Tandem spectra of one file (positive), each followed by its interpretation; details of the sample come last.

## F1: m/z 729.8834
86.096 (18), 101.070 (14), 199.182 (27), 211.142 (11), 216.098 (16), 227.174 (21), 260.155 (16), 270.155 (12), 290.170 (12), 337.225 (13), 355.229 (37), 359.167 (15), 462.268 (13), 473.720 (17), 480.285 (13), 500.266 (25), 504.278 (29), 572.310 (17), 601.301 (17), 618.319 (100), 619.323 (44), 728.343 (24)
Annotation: Low-mass fragments fit 101.070 C4H9N2O+, 86.096 C5H12N+. No confident formula. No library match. RT = 4.3 min

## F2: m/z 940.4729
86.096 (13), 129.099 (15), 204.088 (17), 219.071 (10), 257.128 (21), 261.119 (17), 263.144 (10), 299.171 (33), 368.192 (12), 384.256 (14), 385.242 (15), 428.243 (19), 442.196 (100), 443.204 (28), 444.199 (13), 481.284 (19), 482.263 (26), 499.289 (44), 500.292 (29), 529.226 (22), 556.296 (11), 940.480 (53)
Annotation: Low-mass fragments fit 86.096 C5H12N+. No confident formula. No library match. RT = 3.8 min

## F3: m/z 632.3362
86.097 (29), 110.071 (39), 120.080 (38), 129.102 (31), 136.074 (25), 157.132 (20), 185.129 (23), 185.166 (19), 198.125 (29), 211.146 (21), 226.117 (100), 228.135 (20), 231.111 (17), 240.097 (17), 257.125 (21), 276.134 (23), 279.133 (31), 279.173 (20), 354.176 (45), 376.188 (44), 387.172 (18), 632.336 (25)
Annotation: Low-mass fragments fit 120.080 C8H10N+, 86.097 C5H12N+. No confident formula. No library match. RT = 3.6 min

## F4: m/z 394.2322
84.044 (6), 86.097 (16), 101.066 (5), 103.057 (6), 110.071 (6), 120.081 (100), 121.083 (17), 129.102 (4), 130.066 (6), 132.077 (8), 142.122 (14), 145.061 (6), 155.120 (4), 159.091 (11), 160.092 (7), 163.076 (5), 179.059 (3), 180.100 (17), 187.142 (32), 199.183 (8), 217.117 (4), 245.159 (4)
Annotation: Tentative composition C20H32N3O5+. RT = 4.0 min.
Fragment ions: 84.044 C4H6NO+; 86.097 C5H12N+; 110.071 C5H8N3+; 120.081 C8H10N+; 130.066 C9H8N+; 132.077 C4H10N3O2+; 142.122 C8H16NO+; 145.061 C5H9N2O3+; 159.091 C10H11N2+; 180.100 C10H14NO2+

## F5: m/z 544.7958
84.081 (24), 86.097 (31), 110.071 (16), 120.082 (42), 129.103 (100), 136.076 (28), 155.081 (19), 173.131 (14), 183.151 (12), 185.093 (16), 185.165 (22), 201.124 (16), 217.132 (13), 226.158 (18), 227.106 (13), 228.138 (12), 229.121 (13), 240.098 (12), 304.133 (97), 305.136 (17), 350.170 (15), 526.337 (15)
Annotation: Low-mass fragments fit 120.082 C8H10N+, 86.097 C5H12N+, 84.081 C5H10N+. No confident formula. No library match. RT = 3.7 min

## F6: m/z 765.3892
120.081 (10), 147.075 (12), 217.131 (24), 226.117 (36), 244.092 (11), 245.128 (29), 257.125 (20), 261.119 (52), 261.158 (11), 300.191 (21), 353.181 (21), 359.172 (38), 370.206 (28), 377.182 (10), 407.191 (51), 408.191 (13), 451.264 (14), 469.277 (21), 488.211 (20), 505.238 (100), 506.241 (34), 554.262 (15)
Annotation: Low-mass fragments fit 147.075 C5H11N2O3+, 120.081 C8H10N+. No confident formula. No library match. RT = 3.8 min

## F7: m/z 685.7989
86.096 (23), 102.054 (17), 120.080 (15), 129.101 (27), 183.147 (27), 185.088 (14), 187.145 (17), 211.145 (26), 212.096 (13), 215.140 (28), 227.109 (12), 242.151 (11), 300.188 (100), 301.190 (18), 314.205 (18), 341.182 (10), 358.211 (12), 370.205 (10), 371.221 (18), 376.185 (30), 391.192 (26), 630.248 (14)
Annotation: Low-mass fragments fit 120.080 C8H10N+, 102.054 C4H8NO2+, 86.096 C5H12N+. No confident formula. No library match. RT = 4.1 min

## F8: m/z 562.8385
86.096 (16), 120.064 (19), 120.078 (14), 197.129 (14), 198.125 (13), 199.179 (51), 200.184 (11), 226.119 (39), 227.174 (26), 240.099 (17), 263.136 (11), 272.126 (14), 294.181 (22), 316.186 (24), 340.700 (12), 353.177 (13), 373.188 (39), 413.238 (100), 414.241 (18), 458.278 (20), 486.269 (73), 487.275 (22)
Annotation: Low-mass fragments fit 120.064 C4H10NO3+, 86.096 C5H12N+. No confident formula. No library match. RT = 4.2 min

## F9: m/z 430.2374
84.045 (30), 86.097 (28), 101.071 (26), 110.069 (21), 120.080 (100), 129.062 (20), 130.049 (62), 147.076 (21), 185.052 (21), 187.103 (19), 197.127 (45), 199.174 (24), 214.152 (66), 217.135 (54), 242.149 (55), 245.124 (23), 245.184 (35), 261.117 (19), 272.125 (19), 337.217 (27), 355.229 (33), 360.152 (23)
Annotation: Low-mass fragments fit 147.076 C5H11N2O3+, 130.049 C5H8NO3+, 101.071 C4H9N2O+, 86.097 C5H12N+, 84.045 C4H6NO+. No confident formula. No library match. RT = 3.9 min

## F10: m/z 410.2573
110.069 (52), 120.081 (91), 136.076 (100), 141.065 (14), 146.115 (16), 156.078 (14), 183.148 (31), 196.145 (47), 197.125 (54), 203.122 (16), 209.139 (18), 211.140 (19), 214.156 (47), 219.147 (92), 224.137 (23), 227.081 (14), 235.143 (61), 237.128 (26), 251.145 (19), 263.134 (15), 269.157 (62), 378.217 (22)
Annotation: Low-mass fragments fit 136.076 C8H10NO+, 120.081 C8H10N+. No confident formula. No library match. RT = 4.0 min

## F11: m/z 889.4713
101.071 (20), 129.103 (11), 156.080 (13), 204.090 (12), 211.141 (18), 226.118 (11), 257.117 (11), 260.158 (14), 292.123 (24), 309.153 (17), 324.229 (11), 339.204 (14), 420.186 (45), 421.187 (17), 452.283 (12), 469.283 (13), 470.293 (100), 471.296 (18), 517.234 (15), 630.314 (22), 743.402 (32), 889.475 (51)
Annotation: Low-mass fragments fit 101.071 C4H9N2O+. No confident formula. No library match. RT = 3.5 min

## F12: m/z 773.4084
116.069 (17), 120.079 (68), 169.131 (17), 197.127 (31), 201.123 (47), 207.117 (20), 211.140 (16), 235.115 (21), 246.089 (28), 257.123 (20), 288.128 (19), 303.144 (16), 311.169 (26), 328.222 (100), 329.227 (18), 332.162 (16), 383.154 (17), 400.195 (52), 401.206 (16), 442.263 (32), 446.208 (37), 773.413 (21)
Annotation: Low-mass fragments fit 116.069 C5H10NO2+. No confident formula. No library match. RT = 4.0 min

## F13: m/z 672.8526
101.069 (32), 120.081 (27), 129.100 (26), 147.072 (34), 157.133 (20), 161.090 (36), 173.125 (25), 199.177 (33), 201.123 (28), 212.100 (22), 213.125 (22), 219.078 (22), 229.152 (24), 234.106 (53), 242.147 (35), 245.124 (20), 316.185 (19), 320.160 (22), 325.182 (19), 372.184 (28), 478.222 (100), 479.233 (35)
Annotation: Low-mass fragments fit 120.081 C8H10N+. No confident formula. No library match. RT = 4.2 min

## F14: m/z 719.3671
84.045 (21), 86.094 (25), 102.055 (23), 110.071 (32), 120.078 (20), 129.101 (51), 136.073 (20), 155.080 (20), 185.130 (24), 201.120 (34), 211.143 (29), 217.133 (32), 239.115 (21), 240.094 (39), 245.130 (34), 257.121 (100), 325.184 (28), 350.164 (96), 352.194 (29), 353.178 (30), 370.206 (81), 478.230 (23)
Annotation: Low-mass fragments fit 102.055 C4H8NO2+, 84.045 C4H6NO+. No confident formula. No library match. RT = 3.6 min

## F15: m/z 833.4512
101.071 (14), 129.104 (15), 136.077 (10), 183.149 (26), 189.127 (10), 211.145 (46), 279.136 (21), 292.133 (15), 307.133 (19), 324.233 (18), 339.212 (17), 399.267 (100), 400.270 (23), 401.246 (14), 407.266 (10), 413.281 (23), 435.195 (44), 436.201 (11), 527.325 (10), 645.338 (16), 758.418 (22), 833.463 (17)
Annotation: Mass differences fit C2H5NO2 to 758.418. Low-mass fragments fit 101.071 C4H9N2O+. No confident formula. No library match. RT = 3.6 min

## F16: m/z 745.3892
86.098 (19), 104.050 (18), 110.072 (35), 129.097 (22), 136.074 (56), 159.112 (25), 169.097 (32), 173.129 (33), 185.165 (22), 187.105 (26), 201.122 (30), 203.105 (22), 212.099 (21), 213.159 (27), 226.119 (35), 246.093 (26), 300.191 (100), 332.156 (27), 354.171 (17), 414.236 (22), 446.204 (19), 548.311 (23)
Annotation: Low-mass fragments fit 104.050 C7H6N+. No confident formula. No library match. RT = 3.8 min

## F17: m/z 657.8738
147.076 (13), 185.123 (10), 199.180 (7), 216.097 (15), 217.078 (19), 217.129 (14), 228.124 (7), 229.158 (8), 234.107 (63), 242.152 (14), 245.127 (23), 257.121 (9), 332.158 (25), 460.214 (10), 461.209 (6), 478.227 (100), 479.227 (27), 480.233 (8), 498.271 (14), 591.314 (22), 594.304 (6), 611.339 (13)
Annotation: Low-mass fragments fit 147.076 C5H11N2O3+. No confident formula. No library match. RT = 4.2 min

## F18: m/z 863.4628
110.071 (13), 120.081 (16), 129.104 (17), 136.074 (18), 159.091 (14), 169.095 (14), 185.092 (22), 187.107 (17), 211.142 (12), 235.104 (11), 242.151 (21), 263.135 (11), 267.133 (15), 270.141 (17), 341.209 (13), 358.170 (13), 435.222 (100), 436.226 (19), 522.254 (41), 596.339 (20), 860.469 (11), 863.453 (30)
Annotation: Low-mass fragments fit 159.091 C10H11N2+, 120.081 C8H10N+. No confident formula. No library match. RT = 3.8 min

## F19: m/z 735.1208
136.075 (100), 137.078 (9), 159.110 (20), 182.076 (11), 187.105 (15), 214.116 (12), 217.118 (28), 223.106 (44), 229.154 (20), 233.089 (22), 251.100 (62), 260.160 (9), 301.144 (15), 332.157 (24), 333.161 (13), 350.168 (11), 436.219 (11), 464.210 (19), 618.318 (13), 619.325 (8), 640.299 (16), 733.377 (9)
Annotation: No confident formula. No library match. RT = 4.2 min

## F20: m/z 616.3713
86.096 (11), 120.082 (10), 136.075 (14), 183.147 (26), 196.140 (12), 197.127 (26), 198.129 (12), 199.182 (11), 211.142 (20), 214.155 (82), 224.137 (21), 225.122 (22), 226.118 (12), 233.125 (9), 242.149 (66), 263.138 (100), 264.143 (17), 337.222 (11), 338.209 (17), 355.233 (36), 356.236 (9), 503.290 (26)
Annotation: Low-mass fragments fit 120.082 C8H10N+, 86.096 C5H12N+. No confident formula. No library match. RT = 4.3 min

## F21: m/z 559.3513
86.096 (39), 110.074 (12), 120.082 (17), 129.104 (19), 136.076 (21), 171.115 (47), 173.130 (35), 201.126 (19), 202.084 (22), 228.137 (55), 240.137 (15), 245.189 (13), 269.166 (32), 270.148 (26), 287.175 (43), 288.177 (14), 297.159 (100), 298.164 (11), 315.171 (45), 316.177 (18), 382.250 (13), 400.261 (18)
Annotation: Low-mass fragments fit 136.076 C8H10NO+, 86.096 C5H12N+. No confident formula. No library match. RT = 3.6 min

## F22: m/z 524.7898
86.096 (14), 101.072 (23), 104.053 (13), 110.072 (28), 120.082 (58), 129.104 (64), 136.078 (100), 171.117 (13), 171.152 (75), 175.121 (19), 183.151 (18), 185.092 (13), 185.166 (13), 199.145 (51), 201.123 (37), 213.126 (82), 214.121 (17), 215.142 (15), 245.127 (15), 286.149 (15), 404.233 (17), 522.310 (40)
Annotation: Low-mass fragments fit 171.117 C13H15+, 120.082 C8H10N+, 101.072 C4H9N2O+, 86.096 C5H12N+. No confident formula. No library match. RT = 3.6 min

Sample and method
Sample origin: Mus musculus
Mass spectrometer: maXis
Study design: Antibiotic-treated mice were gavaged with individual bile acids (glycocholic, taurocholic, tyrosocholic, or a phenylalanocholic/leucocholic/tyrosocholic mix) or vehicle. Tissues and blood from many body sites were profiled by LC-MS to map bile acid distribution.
Treatment: gavage of Taurocholic acid
Health: healthy
Background: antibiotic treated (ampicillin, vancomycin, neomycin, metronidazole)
Material: stomach
Extract: methanol-water (7:3)
Method: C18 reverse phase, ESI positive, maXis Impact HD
Study: Antibiotic Mice All Tissue
Keywords: Antibiotics, Bile Acids, Mice tissue
Repository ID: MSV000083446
